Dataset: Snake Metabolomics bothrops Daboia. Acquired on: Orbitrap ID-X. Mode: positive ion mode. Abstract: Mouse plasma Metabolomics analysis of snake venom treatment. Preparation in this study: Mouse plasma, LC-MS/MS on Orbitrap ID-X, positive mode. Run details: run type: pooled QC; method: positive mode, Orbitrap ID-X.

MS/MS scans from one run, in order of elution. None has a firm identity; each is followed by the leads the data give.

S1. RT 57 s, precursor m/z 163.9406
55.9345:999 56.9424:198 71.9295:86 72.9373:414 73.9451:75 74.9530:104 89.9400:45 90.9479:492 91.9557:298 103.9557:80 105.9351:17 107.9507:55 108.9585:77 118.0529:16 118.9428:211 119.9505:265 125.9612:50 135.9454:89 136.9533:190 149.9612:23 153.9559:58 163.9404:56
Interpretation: Likely inorganic or metal-containing ion. Confidence 0.80.

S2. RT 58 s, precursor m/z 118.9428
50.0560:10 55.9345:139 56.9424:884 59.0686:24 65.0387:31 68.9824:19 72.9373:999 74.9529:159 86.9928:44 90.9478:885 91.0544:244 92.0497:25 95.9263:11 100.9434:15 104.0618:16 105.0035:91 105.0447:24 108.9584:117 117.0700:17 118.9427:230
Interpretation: Likely inorganic or metal-containing ion. Confidence 0.80.

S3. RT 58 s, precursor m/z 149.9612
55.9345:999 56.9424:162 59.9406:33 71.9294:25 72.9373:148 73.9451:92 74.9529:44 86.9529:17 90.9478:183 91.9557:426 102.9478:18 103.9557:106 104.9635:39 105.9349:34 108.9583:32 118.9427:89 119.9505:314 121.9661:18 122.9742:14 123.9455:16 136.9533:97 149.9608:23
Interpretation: Likely inorganic or metal-containing ion. Confidence 0.80.

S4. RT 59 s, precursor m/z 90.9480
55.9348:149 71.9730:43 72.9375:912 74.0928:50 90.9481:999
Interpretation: Likely inorganic or metal-containing ion. Confidence 0.80.

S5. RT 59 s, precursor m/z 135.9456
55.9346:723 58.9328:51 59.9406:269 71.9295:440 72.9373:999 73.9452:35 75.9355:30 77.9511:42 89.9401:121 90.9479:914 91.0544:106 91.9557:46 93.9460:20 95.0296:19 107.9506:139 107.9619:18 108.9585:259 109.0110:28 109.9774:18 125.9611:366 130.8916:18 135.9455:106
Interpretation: Likely inorganic or metal-containing ion. Confidence 0.80.

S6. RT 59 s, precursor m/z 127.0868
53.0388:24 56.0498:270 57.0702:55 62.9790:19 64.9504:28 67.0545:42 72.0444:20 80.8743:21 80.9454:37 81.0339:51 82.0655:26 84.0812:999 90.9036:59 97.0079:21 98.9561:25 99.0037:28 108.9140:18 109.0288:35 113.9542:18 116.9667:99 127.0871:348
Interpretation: Likely formula C6H10N2O ([M+H]+, ion C6H11N2O+). Confidence 0.89.
Candidates for C6H10N2O [M+H]+, with the chance of each: C=CC1NC(=O)NC1C (in silico) (14%); 4-ethyl-5,6-dihydro-1H-pyrimidin-2-one, CCC1=NC(=O)NCC1 (10%); 5-ethyl-3,4-dihydro-1H-pyrimidin-2-one, CCC1=CNC(=O)NC1 (6%); 5-ethyl-4-methyl-1,3-oxazol-2-amine, CCc1oc(N)nc1C (4%); 4-ethyl-5-methyl-1,3-oxazol-2-amine, CCc1nc(N)oc1C (4%); other (62%)
Peak assignments: 56.0498 C3H6N+; 57.0702 C4H9+; 67.0545 C5H7+; 81.0339 C5H5O+; 84.0812 C5H10N+; 127.0871 precursor

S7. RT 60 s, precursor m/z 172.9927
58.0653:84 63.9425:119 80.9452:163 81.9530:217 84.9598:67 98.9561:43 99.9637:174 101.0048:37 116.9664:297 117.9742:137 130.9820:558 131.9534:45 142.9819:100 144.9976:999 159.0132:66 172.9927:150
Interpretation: Likely inorganic or metal-containing ion. Confidence 0.80.

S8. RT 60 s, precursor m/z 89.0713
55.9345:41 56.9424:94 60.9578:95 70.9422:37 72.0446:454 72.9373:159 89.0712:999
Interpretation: Likely formula C3H8N2O ([M+H]+, ion C3H9N2O+). Confidence 0.82.
Candidates for C3H8N2O [M+H]+, with the chance of each: 1,1-Dimethylurea, CN(C)C(N)=O (15%); ethylurea, CCNC(N)=O (8%); alaninamide, CC(N)C(N)=O (6%); beta-alaninamide, NCCC(N)=O (5%); other (66%)
Peak assignments: 72.0446 C3H6NO+; 89.0712 precursor
